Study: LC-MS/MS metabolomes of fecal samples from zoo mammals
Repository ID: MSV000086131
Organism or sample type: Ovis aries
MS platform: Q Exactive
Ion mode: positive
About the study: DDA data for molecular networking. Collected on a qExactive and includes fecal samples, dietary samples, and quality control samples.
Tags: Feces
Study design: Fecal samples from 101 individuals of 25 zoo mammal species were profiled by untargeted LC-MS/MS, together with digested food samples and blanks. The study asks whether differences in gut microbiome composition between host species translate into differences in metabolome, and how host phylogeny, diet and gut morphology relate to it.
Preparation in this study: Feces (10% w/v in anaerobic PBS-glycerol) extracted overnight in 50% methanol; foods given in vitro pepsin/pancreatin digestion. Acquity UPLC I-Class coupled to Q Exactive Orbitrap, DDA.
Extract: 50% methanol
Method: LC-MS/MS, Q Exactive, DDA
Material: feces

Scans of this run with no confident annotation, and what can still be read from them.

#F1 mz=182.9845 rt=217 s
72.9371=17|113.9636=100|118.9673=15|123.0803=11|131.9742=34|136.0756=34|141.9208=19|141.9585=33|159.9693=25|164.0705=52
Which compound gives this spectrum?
Reads as iron adduct ion (FeC5H7N2O2+). This scan alone may not settle the call.

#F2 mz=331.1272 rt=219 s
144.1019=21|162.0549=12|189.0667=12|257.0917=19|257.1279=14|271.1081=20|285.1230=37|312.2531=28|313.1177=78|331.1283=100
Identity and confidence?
Ion formula probably C17H19N2O5+.
Peak formulas, by exact mass: 144.1019 C7H14NO2+ (loss of C10H5NO3); 162.0549 C9H8NO2+ (loss of C8H11NO3); 189.0667 C10H9N2O2+ (loss of C7H10O3); 257.0917 C14H13N2O3+ (loss of C3H6O2); 257.1279 C15H17N2O2+ (loss of C2H2O3); 271.1081 C15H15N2O3+ (loss of C2H4O2); 285.1230 C16H17N2O3+ (loss of CH2O2); 313.1177 C17H17N2O4+ (loss of H2O); 331.1283 C17H19N2O5+ precursor

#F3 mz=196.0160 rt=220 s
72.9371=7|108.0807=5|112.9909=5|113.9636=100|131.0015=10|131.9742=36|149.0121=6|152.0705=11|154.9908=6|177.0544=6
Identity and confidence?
Reads as iron adduct ion (FeC6H10N3O+).

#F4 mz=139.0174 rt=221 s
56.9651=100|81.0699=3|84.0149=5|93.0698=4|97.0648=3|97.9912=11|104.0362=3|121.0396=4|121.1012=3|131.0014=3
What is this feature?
Reads as calcium adduct ion (CaC4H7N2O+).

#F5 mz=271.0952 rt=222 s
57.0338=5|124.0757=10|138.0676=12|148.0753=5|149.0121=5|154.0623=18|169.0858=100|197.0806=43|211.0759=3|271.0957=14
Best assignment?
The ion is C16H15O4+.

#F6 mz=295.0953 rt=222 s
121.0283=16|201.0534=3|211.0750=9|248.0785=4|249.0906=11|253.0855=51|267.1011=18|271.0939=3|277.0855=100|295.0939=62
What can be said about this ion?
Neutral losses: H2O to 277.0855, CO to 267.1011, C2H2O to 253.0855, CH2O2 to 249.0906. Ranked ion formulas (unconfirmed): C10H19N2O6S+ (83% of fragment height). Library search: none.

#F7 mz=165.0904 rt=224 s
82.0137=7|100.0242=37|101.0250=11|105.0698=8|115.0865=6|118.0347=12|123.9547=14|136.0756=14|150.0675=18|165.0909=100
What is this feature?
The ion is C10H13O2+. This scan alone may not settle the call.

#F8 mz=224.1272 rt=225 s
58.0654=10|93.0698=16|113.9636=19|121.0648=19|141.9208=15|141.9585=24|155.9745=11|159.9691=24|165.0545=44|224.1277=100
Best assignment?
Ion formula probably C12H18NO3+.

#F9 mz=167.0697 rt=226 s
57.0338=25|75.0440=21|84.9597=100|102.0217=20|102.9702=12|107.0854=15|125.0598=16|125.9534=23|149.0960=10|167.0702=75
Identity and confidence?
The ion is C9H11O3+. This scan alone may not settle the call.

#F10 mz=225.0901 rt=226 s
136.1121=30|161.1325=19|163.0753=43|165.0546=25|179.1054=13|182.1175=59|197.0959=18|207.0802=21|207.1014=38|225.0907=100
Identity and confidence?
Ion formula probably C15H13O2+.

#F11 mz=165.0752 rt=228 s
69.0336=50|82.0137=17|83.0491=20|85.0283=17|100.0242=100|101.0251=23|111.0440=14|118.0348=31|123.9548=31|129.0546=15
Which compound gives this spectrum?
Likely formula C6H12O5 ([M+H]+, ion C6H13O5+). Much of the strong signal is not assigned to this ion.

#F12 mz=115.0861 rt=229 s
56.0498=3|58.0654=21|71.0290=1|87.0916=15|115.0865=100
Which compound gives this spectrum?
[M+H]+ of C5H10N2O; best candidate, uncertain: 1,3-Dimethyl-2-imidazolidinone, CN1CCN(C)C1=O.
Peak formulas, by exact mass: 56.0498 C3H6N+ (loss of C2H5NO); 58.0654 C3H8N+ (loss of C2H3NO); 87.0916 C4H11N2+ (loss of CO); 115.0865 C5H11N2O+ precursor
Candidates for C5H10N2O [M+H]+, with the chance of each: 1,3-Dimethyl-2-imidazolidinone, CN1CCN(C)C1=O: 68%; 1-methylpiperazin-2-one, CN1CCNCC1=O: 7%; something else: 25%

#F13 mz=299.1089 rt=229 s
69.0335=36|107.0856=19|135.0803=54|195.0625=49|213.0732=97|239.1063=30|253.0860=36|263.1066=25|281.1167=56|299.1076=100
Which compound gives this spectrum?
Low-mass fragments fit 135.0803 C9H11O+, 107.0856 C8H11+, 69.0335 C4H5O+. No confident formula. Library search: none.

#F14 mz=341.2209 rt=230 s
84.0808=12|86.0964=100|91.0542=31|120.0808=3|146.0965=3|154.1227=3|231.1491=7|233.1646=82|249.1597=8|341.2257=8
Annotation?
Likely formula C21H28N2O2 ([M+H]+, ion C21H29N2O2+).
Peak formulas, by exact mass: 84.0808 C5H10N+; 86.0964 C5H12N+; 91.0542 C7H7+; 231.1491 C14H19N2O+ (loss of C7H10O); 233.1646 C14H21N2O+ (loss of C7H8O); 249.1597 C14H21N2O2+ (loss of C7H8); 341.2257 C21H29N2O2+ precursor

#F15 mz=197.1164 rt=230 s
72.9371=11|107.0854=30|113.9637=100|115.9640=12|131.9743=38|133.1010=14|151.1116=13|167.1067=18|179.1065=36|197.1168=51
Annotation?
The ion is C11H17O3+. Much of the strong signal is not assigned to this ion.

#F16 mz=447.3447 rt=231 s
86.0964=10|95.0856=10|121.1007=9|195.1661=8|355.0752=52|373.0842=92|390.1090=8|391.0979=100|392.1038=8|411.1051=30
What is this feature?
Ion formula probably C28H47O4+. This scan alone may not settle the call. Much of the strong signal is not assigned to this ion.

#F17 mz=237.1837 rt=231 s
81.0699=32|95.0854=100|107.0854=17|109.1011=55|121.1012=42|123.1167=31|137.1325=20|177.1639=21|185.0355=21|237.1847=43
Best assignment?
Likely formula C15H24O2 ([M+H]+, ion C15H25O2+).
Peak formulas, by exact mass: 81.0699 C6H9+ (loss of C9H16O2); 95.0854 C7H11+ (loss of C8H14O2); 107.0854 C8H11+ (loss of C7H14O2); 109.1011 C8H13+ (loss of C7H12O2); 121.1012 C9H13+ (loss of C6H12O2); 123.1167 C9H15+ (loss of C6H10O2); 137.1325 C10H17+ (loss of C5H8O2); 177.1639 C13H21+ (loss of C2H4O2); 237.1847 C15H25O2+ precursor

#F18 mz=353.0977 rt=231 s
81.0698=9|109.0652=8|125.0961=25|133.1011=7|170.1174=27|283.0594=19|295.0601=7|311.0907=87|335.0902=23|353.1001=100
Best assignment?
Ion formula probably C18H18NaO6+.
Peak formulas, by exact mass: 81.0698 C6H9+; 109.0652 C7H9O+; 125.0961 C8H13O+; 133.1011 C10H13+; 283.0594 C16H11O5+ (loss of C2H7NaO); 311.0907 C18H15O5+ (loss of H3NaO); 353.1001 C18H18NaO6+ precursor

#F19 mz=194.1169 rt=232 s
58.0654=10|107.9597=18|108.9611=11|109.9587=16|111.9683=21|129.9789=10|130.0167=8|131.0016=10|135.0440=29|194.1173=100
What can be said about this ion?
Likely formula C11H15NO2 ([M+H]+, ion C11H16NO2+).

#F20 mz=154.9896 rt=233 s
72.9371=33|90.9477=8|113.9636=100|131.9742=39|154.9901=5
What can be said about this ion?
Likely inorganic or metal-containing ion.

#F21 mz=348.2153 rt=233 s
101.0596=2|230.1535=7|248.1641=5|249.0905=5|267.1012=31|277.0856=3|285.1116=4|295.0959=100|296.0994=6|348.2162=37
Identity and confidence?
Ion formula probably C20H30NO4+. This scan alone may not settle the call. Much of the strong signal is not assigned to this ion.

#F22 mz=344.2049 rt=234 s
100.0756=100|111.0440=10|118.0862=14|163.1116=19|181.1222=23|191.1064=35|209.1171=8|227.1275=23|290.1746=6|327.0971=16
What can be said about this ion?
Likely formula C17H29NO6 ([M+H]+, ion C17H30NO6+).
Peak formulas, by exact mass: 100.0756 C5H10NO+; 111.0440 C6H7O2+; 118.0862 C5H12NO2+; 163.1116 C11H15O+ (loss of C6H15NO5); 181.1222 C11H17O2+ (loss of C6H13NO4); 209.1171 C12H17O3+ (loss of C5H13NO3); 227.1275 C12H19O4+ (loss of C5H11NO2); 290.1746 C17H24NO3+ (loss of 3 H2O)

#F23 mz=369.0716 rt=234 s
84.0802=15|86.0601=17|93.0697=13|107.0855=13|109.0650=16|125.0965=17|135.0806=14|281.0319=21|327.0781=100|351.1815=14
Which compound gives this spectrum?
Low-mass fragments fit 135.0806 C9H11O+, 125.0965 C8H13O+, 109.0650 C7H9O+, 107.0855 C8H11+, 93.0697 C7H9+, 86.0601 C4H8NO+, 84.0802 C5H10N+. No confident formula. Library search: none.

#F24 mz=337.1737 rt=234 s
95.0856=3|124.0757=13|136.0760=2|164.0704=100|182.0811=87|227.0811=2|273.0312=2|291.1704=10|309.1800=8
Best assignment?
Ion formula probably C17H25N2O5+. This scan alone may not settle the call.
Peak formulas, by exact mass: 124.0757 C7H10NO+; 164.0704 C9H10NO2+ (loss of C8H15NO3); 182.0811 C9H12NO3+ (loss of C8H13NO2); 291.1704 C16H23N2O3+ (loss of CH2O2); 309.1800 C16H25N2O4+ (loss of CO)

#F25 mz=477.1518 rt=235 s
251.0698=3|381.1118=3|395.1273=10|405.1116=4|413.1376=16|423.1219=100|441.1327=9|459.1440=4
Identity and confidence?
Likely formula C27H24O8 ([M+H]+, ion C27H25O8+).
Peak formulas, by exact mass: 395.1273 C26H19O4+ (loss of CH6O4); 413.1376 C26H21O5+ (loss of CH2O2 + H2O); 423.1219 C27H19O5+ (loss of 3 H2O); 441.1327 C27H21O6+ (loss of 2 H2O)

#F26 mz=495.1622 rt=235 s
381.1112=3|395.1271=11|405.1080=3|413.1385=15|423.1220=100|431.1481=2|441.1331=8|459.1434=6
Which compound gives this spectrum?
Ion formula probably C27H27O9+.
Peak formulas, by exact mass: 395.1271 C26H19O4+ (loss of CH8O5); 413.1385 C26H21O5+ (loss of CH6O4); 423.1220 C27H19O5+ (loss of H8O4); 441.1331 C27H21O6+ (loss of 3 H2O); 459.1434 C27H23O7+ (loss of 2 H2O)

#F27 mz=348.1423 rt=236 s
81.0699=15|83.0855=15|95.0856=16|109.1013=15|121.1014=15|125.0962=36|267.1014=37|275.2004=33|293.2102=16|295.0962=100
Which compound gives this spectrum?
Likely formula C18H18O6 ([M+NH4]+, ion C18H22NO6+).
Peak formulas, by exact mass: 81.0699 C6H9+; 83.0855 C6H11+; 95.0856 C7H11+; 109.1013 C8H13+; 121.1014 C9H13+; 125.0962 C8H13O+; 267.1014 C17H15O3+ (loss of CH7NO3); 295.0962 C18H15O4+ (loss of 2 H2O + NH3)

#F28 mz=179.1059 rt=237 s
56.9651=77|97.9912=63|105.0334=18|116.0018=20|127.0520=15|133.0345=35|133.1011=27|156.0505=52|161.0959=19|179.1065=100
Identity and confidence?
Likely formula C11H14O2 ([M+H]+, ion C11H15O2+). Much of the strong signal is not assigned to this ion.

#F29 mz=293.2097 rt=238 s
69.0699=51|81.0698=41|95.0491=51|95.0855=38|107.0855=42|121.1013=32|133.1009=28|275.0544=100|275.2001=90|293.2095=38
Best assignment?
The ion is C18H29O3+.
Peak formulas, by exact mass: 69.0699 C5H9+; 81.0698 C6H9+; 95.0491 C6H7O+ (loss of C12H22O2); 95.0855 C7H11+ (loss of C11H18O3); 107.0855 C8H11+ (loss of C10H18O3); 121.1013 C9H13+ (loss of C9H16O3); 133.1009 C10H13+ (loss of C8H16O3); 275.2001 C18H27O2+ (loss of H2O); 293.2095 C18H29O3+ precursor

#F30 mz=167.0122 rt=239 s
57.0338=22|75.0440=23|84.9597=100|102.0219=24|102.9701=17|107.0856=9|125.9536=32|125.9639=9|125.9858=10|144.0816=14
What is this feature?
Reads as calcium adduct ion (CaC5H7N2O2+).

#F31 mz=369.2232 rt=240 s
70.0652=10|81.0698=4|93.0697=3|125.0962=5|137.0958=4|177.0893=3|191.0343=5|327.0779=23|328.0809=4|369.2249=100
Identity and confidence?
Low-mass fragments fit 137.0958 C9H13O+, 125.0962 C8H13O+, 93.0697 C7H9+, 81.0698 C6H9+, 70.0652 C4H8N+. Possible markers: 70.0652 (proline immonium). No confident formula. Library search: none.

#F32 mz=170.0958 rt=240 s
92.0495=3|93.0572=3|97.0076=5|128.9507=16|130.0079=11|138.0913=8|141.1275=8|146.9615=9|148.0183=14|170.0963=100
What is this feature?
Ion formula probably C12H12N+.

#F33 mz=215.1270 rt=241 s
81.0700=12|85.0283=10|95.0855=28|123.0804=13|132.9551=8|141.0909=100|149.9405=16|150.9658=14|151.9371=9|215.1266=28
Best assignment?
Likely formula C11H18O4 ([M+H]+, ion C11H19O4+).
Peak formulas, by exact mass: 81.0700 C6H9+ (loss of C5H10O4); 85.0283 C4H5O2+ (loss of C7H14O2); 95.0855 C7H11+ (loss of C4H8O4); 123.0804 C8H11O+ (loss of C3H8O3); 141.0909 C8H13O2+ (loss of C3H6O2); 215.1266 C11H19O4+ precursor

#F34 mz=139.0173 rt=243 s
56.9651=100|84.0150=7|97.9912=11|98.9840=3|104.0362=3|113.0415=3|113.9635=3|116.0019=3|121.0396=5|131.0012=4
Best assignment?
Reads as calcium adduct ion (CaC4H7N2O+).
